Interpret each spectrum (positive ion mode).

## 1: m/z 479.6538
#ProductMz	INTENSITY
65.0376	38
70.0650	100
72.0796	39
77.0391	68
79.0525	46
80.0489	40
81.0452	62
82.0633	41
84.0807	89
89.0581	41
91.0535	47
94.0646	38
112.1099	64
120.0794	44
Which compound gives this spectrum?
Likely inorganic or metal-containing ion. This scan alone may not settle the call. Confidence 0.78. RT = 59 s

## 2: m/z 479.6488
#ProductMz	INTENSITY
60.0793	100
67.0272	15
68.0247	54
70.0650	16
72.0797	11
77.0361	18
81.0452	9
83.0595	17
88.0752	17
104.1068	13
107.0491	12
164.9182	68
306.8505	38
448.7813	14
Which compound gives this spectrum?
Likely inorganic or metal-containing ion. This scan alone may not settle the call. Confidence 0.78. RT = 55 s

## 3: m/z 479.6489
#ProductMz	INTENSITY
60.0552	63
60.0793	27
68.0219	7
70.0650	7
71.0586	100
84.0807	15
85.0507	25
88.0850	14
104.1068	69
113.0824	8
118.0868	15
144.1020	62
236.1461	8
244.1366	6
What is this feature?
Likely inorganic or metal-containing ion. This scan alone may not settle the call. Confidence 0.78. RT = 58 s

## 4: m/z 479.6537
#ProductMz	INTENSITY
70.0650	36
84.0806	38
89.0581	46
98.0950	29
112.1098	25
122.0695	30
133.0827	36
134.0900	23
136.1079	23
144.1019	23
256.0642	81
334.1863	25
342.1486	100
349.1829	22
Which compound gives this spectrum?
Likely inorganic or metal-containing ion. This scan alone may not settle the call. Confidence 0.71. RT = 60 s

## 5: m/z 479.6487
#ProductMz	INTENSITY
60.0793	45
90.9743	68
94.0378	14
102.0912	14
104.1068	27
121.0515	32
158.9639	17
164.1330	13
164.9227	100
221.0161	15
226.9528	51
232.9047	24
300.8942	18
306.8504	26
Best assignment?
Likely inorganic or metal-containing ion. Confidence 0.80. RT = 54 s

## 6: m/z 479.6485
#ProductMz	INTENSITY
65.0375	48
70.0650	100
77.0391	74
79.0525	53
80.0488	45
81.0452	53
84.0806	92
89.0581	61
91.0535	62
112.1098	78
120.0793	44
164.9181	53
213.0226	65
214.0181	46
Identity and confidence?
Likely inorganic or metal-containing ion. This scan alone may not settle the call. Confidence 0.78. RT = 60 s

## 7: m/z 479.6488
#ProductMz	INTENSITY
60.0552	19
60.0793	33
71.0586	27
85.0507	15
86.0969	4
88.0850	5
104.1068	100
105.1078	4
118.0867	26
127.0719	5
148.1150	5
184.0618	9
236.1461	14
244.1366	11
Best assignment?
Likely inorganic or metal-containing ion. This scan alone may not settle the call. Confidence 0.78. RT = 57 s

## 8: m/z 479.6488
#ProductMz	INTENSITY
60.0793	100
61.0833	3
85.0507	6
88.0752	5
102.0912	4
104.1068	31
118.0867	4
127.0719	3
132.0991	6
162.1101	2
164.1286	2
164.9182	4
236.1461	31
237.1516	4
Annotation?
Likely inorganic or metal-containing ion. This scan alone may not settle the call. Confidence 0.78. RT = 55 s

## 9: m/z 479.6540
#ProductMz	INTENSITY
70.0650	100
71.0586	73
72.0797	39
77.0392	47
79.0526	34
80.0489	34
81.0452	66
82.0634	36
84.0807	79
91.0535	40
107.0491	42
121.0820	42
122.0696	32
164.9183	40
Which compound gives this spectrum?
Likely inorganic or metal-containing ion. This scan alone may not settle the call. Confidence 0.78. RT = 58 s

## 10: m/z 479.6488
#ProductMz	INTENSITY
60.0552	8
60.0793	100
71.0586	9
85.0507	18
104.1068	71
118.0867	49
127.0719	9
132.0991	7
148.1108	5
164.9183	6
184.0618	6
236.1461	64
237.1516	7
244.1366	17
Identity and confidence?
Likely inorganic or metal-containing ion. This scan alone may not settle the call. Confidence 0.78. RT = 56 s

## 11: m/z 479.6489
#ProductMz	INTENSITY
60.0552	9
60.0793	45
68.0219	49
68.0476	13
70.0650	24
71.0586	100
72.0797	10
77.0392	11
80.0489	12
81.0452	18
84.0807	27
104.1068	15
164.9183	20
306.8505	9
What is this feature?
Likely inorganic or metal-containing ion. This scan alone may not settle the call. Confidence 0.78. RT = 58 s

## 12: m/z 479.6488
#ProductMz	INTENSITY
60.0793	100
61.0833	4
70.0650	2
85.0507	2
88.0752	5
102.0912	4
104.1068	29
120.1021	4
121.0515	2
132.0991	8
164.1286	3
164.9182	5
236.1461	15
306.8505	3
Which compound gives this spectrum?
Likely inorganic or metal-containing ion. This scan alone may not settle the call. Confidence 0.78. RT = 55 s

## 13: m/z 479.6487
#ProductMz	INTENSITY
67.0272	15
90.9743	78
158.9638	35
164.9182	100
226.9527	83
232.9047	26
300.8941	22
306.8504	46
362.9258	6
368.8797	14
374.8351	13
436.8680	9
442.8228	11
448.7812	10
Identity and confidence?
Likely inorganic or metal-containing ion. Confidence 0.80. RT = 53 s

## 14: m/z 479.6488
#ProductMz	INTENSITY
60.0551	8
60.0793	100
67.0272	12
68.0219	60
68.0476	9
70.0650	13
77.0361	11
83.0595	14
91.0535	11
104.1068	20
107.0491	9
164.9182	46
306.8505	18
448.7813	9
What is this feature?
Likely inorganic or metal-containing ion. This scan alone may not settle the call. Confidence 0.78. RT = 56 s

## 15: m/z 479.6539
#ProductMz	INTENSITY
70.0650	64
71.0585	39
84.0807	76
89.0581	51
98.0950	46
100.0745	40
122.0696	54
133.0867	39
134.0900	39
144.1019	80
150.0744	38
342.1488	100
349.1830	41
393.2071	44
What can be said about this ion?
Likely inorganic or metal-containing ion. This scan alone may not settle the call. Confidence 0.78. RT = 59 s

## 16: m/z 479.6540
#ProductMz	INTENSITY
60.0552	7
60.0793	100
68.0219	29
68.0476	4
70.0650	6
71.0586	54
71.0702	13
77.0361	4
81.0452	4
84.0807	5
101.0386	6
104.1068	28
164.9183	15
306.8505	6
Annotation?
Likely inorganic or metal-containing ion. This scan alone may not settle the call. Confidence 0.78. RT = 57 s

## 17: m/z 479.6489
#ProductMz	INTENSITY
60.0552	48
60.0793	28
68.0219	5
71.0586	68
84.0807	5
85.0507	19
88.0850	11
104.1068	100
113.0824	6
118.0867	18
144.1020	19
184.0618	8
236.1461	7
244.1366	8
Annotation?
Likely inorganic or metal-containing ion. This scan alone may not settle the call. Confidence 0.78. RT = 57 s

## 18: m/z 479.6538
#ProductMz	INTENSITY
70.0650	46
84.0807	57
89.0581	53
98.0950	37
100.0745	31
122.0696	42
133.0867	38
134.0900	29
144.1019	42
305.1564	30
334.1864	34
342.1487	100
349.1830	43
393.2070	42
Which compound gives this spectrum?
Likely inorganic or metal-containing ion. This scan alone may not settle the call. Confidence 0.78. RT = 59 s

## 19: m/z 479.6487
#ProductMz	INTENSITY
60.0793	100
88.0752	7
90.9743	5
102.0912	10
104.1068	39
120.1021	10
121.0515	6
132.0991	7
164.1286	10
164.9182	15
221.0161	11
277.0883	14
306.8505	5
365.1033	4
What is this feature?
Likely inorganic or metal-containing ion. This scan alone may not settle the call. Confidence 0.78. RT = 54 s

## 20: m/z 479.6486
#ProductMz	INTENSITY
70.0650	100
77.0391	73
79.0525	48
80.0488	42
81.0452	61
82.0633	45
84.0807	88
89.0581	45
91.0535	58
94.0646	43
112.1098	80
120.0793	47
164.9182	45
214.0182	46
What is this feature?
Likely inorganic or metal-containing ion. This scan alone may not settle the call. Confidence 0.78. RT = 60 s

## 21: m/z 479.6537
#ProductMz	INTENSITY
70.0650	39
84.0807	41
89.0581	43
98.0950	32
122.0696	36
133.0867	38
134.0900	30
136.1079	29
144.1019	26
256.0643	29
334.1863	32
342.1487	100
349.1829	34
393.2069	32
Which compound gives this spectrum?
Likely inorganic or metal-containing ion. This scan alone may not settle the call. Confidence 0.76. RT = 60 s

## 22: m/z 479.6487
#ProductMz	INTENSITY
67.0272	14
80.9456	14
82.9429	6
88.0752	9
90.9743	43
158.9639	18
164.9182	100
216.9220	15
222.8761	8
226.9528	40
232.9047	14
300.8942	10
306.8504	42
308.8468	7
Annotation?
Likely inorganic or metal-containing ion. Confidence 0.80. RT = 54 s

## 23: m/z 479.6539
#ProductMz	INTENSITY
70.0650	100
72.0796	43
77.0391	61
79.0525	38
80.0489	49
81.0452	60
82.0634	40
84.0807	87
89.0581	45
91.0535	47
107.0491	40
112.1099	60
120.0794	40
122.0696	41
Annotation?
Likely inorganic or metal-containing ion. This scan alone may not settle the call. Confidence 0.77. RT = 59 s

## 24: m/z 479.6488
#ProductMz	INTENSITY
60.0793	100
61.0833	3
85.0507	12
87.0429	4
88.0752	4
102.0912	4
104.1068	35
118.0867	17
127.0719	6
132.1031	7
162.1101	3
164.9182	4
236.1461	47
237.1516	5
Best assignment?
Likely inorganic or metal-containing ion. This scan alone may not settle the call. Confidence 0.78. RT = 56 s

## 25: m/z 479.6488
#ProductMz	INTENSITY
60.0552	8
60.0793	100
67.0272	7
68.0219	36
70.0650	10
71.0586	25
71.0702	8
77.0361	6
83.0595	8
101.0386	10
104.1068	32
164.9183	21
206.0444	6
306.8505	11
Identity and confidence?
Likely inorganic or metal-containing ion. This scan alone may not settle the call. Confidence 0.78. RT = 56 s

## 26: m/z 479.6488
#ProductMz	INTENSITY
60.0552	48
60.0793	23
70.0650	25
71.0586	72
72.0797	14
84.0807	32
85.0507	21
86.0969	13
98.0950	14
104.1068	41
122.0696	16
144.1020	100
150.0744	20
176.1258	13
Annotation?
Likely inorganic or metal-containing ion. This scan alone may not settle the call. Confidence 0.78. RT = 58 s

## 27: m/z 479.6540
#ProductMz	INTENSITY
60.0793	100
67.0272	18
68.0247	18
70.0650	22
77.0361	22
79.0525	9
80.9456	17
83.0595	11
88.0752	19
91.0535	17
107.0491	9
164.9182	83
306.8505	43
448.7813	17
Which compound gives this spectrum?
Likely inorganic or metal-containing ion. This scan alone may not settle the call. Confidence 0.78. RT = 55 s

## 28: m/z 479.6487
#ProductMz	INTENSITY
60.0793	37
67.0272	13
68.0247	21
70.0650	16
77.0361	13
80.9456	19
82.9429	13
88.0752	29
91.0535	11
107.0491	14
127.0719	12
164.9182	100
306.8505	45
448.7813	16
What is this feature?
Likely inorganic or metal-containing ion. This scan alone may not settle the call. Confidence 0.78. RT = 54 s

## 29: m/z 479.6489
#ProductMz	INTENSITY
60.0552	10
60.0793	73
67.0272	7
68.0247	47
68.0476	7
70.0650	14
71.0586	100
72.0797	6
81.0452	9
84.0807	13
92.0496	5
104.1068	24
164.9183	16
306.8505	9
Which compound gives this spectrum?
Likely inorganic or metal-containing ion. This scan alone may not settle the call. Confidence 0.78. RT = 57 s

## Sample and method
Source given for the study: Water
Study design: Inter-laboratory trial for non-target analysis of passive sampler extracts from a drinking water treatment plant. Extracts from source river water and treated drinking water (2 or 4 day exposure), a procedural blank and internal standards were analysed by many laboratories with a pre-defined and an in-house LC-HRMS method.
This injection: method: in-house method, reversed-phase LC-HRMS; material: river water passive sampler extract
Keywords: Network
MassIVE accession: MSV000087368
